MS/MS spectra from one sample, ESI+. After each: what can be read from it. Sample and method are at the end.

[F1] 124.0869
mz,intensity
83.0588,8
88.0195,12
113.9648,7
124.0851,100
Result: Best ion formula, uncertain: C6H10N3+. A better scan would help confirm this. Retention 7.1 min.

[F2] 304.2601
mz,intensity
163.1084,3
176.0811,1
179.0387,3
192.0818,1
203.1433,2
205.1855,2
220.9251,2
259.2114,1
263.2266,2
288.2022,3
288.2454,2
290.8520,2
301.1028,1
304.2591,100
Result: Composition C18H35NNaO+; not identified further. Another ion of the same compound would help confirm this. Retention 7.1 min.

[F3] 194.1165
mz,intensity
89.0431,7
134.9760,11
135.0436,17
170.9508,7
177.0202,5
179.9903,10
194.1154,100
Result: Best ion formula, uncertain: C11H16NO2+. Retention 7.2 min.

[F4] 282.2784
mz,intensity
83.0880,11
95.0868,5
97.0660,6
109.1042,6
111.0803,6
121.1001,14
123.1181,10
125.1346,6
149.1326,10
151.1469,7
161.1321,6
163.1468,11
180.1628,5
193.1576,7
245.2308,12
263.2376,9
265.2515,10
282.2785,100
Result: Composition C18H36NO+; not identified further. Retention 7.3 min.

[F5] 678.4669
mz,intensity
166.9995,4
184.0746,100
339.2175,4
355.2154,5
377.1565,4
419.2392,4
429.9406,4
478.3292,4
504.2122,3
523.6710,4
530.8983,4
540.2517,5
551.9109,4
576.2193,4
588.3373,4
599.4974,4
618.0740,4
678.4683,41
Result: Ion C35H69NO9P+, likely [M+H]+ of C35H68NO9P; structure open. Class: Glycerophospholipids. A better scan would help confirm this. Retention 7.3 min.
Peak formulas, by exact mass: m/z 184.0746 C12H10NO+; m/z 678.4683 precursor

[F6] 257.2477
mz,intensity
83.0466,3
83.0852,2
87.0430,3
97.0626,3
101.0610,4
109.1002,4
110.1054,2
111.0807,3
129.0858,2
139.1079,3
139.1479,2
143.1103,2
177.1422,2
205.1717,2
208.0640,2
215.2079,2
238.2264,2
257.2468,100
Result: Best ion formula, uncertain: C16H33O2+. Retention 7.7 min.

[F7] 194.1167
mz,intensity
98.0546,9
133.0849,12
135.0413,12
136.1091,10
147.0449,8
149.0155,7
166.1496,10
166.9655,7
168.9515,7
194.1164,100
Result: Best ion formula, uncertain: C11H16NO2+. Retention 7.8 min.

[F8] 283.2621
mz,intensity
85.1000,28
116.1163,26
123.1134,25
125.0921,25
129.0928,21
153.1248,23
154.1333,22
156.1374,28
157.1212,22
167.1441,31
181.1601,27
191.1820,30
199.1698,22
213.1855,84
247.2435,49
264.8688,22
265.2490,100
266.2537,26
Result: Composition C18H35O2+; not identified further. Retention 7.9 min.

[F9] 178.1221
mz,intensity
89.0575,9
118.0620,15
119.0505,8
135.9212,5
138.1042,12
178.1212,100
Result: Best ion formula, uncertain: C11H16NO+. Retention 8.0 min.

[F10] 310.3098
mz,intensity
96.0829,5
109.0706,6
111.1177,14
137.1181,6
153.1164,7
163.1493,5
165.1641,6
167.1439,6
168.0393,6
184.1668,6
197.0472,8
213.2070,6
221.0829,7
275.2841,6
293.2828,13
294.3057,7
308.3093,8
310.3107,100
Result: Best ion formula, uncertain: C20H40NO+. Retention 8.1 min.

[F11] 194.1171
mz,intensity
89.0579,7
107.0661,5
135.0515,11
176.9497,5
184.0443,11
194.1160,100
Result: Best ion formula, uncertain: C11H16NO2+. Retention 8.4 min.

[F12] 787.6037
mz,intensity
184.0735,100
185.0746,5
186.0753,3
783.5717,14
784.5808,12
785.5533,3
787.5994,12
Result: Composition C44H85NO8P+; not identified further. What was isolated is the M+1 isotope of that ion. Retention 8.4 min.

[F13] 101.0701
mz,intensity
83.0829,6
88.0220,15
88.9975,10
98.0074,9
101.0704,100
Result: Best ion formula, uncertain: C4H9N2O+. A better scan would help confirm this. Retention 8.5 min.

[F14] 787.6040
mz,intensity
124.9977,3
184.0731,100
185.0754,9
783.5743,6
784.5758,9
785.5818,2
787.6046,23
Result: Composition C44H85NO8P+; not identified further. What was isolated is the M+1 isotope of that ion. Retention 8.8 min.

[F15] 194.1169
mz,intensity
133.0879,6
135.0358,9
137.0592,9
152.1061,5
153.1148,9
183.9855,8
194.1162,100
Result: Ion C11H16NO2+, likely [M+H]+ of C11H15NO2; structure open. Retention 8.9 min.
Peak formulas, by exact mass: m/z 137.0592 C8H9O2+; m/z 152.1061 C9H14NO+; m/z 194.1162 precursor
Structure candidates for C11H15NO2 [M+H]+, most likely first: 4-[(cyclopropylamino)methyl]-2-methoxyphenol, COc1cc(CNC2CC2)ccc1O 0.14; none of these 0.86

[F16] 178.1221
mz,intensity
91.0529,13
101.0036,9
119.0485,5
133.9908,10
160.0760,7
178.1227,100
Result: Composition C11H16NO+; not identified further. Retention 9.1 min.

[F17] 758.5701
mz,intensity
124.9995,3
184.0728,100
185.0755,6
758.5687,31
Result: Tentatively the lipid PC 34:2 (C42H80NO8P, [M+H]+). Retention 9.3 min.
Peak formulas, by exact mass: m/z 184.0728 C5H15NO4P+; m/z 758.5687 precursor

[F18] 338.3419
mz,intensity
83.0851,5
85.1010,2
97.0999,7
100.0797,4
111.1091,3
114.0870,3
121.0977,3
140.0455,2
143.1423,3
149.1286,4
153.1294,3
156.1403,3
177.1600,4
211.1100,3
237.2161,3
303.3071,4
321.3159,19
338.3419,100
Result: Composition C22H44NO+; not identified further. Retention 9.3 min.

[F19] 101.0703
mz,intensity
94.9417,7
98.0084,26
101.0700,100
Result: Best ion formula, uncertain: C4H9N2O+. Retention 9.6 min.

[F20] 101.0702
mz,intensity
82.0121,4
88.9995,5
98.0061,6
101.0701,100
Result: Best ion formula, uncertain: C4H9N2O+. A better scan would help confirm this. Retention 9.6 min.

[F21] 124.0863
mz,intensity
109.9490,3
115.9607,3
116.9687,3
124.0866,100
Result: Best ion formula, uncertain: C6H10N3+. Retention 9.7 min.

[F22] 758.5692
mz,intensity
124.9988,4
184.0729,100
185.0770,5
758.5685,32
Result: Tentatively the lipid PC 34:2 (C42H80NO8P, [M+H]+). Retention 9.9 min.
Peak formulas, by exact mass: m/z 184.0729 C5H15NO4P+; m/z 758.5685 precursor

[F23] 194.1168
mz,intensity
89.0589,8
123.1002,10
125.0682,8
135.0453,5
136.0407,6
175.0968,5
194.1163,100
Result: Best ion formula, uncertain: C11H16NO2+. Retention 10.0 min.

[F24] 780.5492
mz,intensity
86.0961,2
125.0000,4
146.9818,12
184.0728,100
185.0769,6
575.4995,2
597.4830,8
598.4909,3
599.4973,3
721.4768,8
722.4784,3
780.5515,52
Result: Best ion formula, uncertain: C42H80NNaO8P+. Retention 10.1 min.
Peak formulas, by exact mass: m/z 146.9818 C2H5NaO4P+; m/z 721.4768 C39H71NaO8P+; m/z 780.5515 precursor

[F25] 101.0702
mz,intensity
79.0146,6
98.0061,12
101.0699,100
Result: Best ion formula, uncertain: C4H9N2O+. A better scan would help confirm this. Retention 10.1 min.

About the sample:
Sample origin: Mus musculus
Mass spectrometer: maXis
Health: autism spectrum disorder model
Title: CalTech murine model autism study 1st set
